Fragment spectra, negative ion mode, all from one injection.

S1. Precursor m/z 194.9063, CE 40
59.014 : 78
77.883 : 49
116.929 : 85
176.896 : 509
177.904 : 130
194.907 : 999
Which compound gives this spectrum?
Likely inorganic or metal-containing ion. It comes off at 5.6 min.

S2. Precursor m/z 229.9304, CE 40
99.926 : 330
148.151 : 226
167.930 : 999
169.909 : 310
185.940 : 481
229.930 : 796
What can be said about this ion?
Likely inorganic or metal-containing ion. It comes off at 5.6 min.

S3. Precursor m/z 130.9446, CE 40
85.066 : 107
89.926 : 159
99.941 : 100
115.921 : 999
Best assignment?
Likely inorganic or metal-containing ion. It comes off at 5.6 min.

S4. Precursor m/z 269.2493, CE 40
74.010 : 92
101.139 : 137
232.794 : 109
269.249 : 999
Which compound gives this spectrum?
Composition C17H33O2-; not identified further. It comes off at 5.6 min.

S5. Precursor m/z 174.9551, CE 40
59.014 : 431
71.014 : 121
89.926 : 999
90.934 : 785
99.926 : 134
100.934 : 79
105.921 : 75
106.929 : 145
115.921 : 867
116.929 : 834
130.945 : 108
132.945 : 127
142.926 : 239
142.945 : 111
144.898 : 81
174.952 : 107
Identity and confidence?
Likely inorganic or metal-containing ion. The spectrum may be mixed. It comes off at 5.6 min.

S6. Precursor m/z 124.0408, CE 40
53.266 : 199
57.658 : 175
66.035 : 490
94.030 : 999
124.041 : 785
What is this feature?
C6H6NO2-; most likely C6H7NO2 as [M-H]-. No structure assigned. It comes off at 5.6 min.
Fragment ions: 124.041 = C6H6NO2- (precursor); 94.030 = C5H4NO- (CH2O lost); 66.035 = C4H4N- (C2H2O2 lost)
Candidates for C6H7NO2 [M-H]-, with the chance of each: 5-(hydroxymethyl)-1H-pyrrole-2-carbaldehyde, O=Cc1ccc(CO)[nH]1, p=0.33; 4-(hydroxymethyl)-1H-pyrrole-2-carbaldehyde, O=Cc1cc(CO)c[nH]1, p=0.11; 3-(hydroxymethyl)-1H-pyrrole-2-carbaldehyde, O=Cc1[nH]ccc1CO, p=0.03; none of these, p=0.53

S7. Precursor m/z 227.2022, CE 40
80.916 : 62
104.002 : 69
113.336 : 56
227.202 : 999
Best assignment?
Composition C14H27O2-; not identified further. A better scan would help confirm this. It comes off at 5.7 min.

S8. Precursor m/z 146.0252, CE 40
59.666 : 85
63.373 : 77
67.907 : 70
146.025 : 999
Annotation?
Tentative composition C8H4NO2-. A better scan would help confirm this. It comes off at 5.7 min.

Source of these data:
Sample origin: Mus musculus
Instrument: Thermo Q Exactive HF hybrid Orbitrap
Study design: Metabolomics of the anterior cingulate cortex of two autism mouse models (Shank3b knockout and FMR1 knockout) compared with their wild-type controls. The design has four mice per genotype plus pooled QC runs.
Material: anterior cingulate cortex
Strain: C57 (wild-type control for Shank3b)
Genotype: wild type
Run details: sample source: Anterior Cingulate Cortex; chromatography: Reversed phase; Thermo Hypersil GOLD aQ (100 x 2.1mm,1.9um)
Dataset: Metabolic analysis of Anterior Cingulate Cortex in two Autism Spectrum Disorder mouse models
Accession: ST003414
